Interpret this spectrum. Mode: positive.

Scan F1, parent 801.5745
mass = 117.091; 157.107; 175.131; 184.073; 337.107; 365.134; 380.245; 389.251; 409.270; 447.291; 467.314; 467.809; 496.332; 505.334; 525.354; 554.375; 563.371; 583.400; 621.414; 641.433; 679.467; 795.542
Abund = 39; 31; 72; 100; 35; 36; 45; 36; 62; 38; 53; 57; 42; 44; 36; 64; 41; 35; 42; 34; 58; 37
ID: Best ion formula, uncertain: C43H82N2O9P+. RT 586 s.
Annotated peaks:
  m/z 117.091 C6H13O2+
  m/z 184.073 C5H15NO4P+
  m/z 380.245 C21H34NO5+
  m/z 563.371 C29H56O8P+
  m/z 621.414 C32H62O9P+
  m/z 679.467 C34H68N2O9P+

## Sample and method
Species: Homo sapiens
MS platform: maXis
Preparation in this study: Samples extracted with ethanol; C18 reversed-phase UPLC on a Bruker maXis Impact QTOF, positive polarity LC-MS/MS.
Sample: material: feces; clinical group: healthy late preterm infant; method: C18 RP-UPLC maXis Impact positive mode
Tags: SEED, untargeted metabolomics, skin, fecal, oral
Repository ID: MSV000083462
